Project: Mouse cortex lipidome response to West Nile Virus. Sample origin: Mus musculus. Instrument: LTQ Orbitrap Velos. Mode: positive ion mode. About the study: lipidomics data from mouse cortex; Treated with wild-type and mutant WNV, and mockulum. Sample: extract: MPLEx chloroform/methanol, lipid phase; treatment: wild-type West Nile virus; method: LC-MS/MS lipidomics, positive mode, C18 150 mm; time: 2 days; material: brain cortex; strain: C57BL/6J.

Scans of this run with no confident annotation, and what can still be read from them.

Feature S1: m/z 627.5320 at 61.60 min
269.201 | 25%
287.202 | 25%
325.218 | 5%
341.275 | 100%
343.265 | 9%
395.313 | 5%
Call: The ion is C41H71O4+. A better scan would help confirm this. Much of the strong signal is not assigned to this ion.

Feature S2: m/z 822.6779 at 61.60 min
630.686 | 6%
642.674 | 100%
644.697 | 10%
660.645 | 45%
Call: The ion is C49H92NO8+. A better scan would help confirm this.

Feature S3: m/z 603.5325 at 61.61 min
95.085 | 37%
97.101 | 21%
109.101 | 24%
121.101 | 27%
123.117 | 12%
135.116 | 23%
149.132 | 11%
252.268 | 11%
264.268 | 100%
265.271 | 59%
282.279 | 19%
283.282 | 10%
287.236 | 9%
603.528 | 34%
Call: Ion formula probably C39H71O4+. A better scan would help confirm this.

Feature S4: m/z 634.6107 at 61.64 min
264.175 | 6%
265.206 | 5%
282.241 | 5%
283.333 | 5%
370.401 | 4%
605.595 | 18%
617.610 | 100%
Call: Ion C41H80NO3+, likely [M+H]+ of C41H79NO3; structure open.
Assigned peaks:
  282.241 = C17H32NO2+

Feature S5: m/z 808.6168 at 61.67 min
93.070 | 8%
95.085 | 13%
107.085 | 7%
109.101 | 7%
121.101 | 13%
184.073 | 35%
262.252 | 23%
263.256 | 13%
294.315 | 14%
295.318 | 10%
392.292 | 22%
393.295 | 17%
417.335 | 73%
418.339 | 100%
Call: The ion is C47H87NO7P+.
Assigned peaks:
  417.335 = C27H45O3+
  392.292 = C20H43NO4P+
  294.315 = C20H40N+
  262.252 = C18H32N+
  184.073 = C5H15NO4P+
  121.101 = C9H13+
  109.101 = C8H13+
  107.085 = C8H11+
  95.085 = C7H11+
  93.070 = C7H9+

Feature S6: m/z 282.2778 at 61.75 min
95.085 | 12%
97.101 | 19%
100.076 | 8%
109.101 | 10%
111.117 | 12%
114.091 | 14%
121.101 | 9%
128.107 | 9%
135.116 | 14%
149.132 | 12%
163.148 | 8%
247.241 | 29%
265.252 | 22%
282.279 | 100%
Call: Tentatively the lipid FA 18:1 amide (C18H35NO, [M+H]+).
Assigned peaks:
  282.279 = precursor
  265.252 = C18H33O+ (NH3 lost)
  247.241 = C18H31+ (H2O + NH3 lost)
  149.132 = C11H17+
  135.116 = C10H15+
  128.107 = C7H14NO+
  121.101 = C9H13+
  114.091 = C6H12NO+
  111.117 = C8H15+
  109.101 = C8H13+
  100.076 = C5H10NO+
  97.101 = C7H13+
  95.085 = C7H11+

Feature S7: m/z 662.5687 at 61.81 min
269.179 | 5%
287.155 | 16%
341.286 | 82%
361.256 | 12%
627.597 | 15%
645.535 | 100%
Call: Ion formula probably C41H76NO5+. A better scan would help confirm this.

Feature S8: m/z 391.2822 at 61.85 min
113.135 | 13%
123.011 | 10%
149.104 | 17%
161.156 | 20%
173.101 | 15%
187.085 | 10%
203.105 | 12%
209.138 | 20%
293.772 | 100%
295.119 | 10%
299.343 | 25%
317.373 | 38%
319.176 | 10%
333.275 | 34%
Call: Ion formula probably C24H39O4+. A better scan would help confirm this. Much of the strong signal is not assigned to this ion.

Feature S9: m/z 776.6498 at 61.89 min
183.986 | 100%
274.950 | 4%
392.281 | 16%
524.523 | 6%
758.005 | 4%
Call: Ion formula probably C44H91NO7P+. A better scan would help confirm this.

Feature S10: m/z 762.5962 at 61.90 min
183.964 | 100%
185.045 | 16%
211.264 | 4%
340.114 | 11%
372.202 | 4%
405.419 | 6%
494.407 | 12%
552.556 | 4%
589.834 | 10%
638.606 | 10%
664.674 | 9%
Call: Ion formula probably C42H85NO8P+.
Assigned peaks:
  638.606 = C40H80NO4+
  340.114 = C12H23NO8P+
  185.045 = C8H9O5+
  183.964 = C2H3NO7P+

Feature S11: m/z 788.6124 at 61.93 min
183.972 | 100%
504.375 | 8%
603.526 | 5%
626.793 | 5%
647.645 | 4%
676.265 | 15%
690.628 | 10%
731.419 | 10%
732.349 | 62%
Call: Ion formula probably C44H87NO8P+. Much of the strong signal is not assigned to this ion.

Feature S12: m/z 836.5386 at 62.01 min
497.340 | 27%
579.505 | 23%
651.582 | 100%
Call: The ion is C46H79NO10P+. A better scan would help confirm this.

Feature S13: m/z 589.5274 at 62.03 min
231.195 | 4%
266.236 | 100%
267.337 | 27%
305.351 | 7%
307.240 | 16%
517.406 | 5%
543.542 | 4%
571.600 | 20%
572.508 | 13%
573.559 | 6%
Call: Ion formula probably C37H69N2O3+. This ion alone may not settle the call.

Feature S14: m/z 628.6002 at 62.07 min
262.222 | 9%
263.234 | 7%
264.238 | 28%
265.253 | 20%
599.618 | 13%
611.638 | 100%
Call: The ion is C42H78NO2+. A better scan would help confirm this. Much of the strong signal is not assigned to this ion.

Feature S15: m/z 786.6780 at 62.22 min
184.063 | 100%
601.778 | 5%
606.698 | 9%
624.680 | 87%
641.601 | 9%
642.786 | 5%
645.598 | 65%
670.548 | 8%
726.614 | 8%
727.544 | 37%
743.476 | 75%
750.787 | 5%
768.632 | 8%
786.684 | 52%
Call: Ion formula probably C46H92NO8+. A better scan would help confirm this. Much of the strong signal is not assigned to this ion.

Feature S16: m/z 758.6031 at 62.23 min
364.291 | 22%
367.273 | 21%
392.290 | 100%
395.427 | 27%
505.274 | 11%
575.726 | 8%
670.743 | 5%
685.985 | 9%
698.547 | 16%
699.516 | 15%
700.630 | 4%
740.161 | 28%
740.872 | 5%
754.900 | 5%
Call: Tentatively the lipid PE 38:0 (C43H86NO8P, [M+H-H2O]+).

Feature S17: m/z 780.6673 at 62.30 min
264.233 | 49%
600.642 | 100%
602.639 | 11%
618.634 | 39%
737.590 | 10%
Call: Ion C47H90NO7+, likely [M+H-H2O]+ of C47H91NO8; structure open. Likely class: Sphingolipids. A better scan would help confirm this.
Assigned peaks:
  600.642 = C42H82N+
  264.233 = C17H30NO+

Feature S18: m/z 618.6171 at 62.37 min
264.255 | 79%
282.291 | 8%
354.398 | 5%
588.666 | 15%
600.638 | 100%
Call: The ion is C41H80NO2+. A better scan would help confirm this. Much of the strong signal is not assigned to this ion.

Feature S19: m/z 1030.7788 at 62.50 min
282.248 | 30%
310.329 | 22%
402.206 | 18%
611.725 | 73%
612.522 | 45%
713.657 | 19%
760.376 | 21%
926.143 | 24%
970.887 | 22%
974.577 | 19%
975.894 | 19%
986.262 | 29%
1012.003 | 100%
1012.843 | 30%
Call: Ion formula probably C61H109NO9P+. A better scan would help confirm this.

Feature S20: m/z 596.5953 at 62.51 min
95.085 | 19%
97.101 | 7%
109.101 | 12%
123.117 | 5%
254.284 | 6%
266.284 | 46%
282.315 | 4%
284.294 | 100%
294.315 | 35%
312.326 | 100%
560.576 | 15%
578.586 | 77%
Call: Ion C38H78NO3+, likely [M+H]+ of C38H77NO3; structure open.
Assigned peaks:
  578.586 = C38H76NO2+ (H2O lost)
  560.576 = C38H74NO+ (2 H2O lost)
  312.326 = C20H42NO+
  294.315 = C20H40N+
  284.294 = C18H38NO+
  282.315 = C19H40N+
  266.284 = C18H36N+
  254.284 = C17H36N+
  123.117 = C9H15+
  109.101 = C8H13+
  97.101 = C7H13+
  95.085 = C7H11+

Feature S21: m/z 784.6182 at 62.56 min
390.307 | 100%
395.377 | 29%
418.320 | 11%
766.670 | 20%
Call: Ion formula probably C45H87NO7P+.

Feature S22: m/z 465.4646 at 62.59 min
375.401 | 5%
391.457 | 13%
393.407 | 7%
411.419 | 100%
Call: Ion formula probably C31H61O2+. This ion alone may not settle the call.
Assigned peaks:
  411.419 = C27H55O2+ (C4H6 lost)
  393.407 = C27H53O+ (C4H8O lost)

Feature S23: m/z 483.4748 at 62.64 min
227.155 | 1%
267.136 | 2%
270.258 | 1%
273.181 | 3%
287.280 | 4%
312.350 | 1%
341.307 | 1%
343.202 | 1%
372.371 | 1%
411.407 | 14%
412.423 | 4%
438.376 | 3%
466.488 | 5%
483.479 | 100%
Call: The ion is C31H63O3+. A better scan would help confirm this.

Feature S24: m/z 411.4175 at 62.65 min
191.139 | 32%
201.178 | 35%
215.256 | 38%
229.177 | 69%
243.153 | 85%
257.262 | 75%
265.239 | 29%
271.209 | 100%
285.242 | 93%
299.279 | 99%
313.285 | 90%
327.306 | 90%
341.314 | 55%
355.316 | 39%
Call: Ion formula probably C27H55O2+. A better scan would help confirm this. Much of the strong signal is not assigned to this ion.

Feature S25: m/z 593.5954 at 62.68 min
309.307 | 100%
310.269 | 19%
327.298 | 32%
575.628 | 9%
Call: The ion is C38H77N2O2+. A better scan would help confirm this. Much of the strong signal is not assigned to this ion.

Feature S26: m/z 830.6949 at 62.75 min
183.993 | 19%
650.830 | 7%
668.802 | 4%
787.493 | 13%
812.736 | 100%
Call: Ion formula probably C48H97NO7P+. A better scan would help confirm this. Much of the strong signal is not assigned to this ion.

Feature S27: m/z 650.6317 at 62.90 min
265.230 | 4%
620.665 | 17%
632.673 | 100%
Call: Reads as inorganic or metal-containing ion.

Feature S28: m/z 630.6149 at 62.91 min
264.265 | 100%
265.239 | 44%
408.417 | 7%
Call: Ion formula probably C42H80NO2+.

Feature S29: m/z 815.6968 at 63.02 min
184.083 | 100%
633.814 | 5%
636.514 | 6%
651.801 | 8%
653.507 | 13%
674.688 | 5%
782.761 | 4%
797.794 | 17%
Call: Tentatively the lipid PE-Cer 45:1;O2 (C47H95N2O6P, [M+H]+).
Assigned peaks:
  184.083 = C8H12N2O3+•
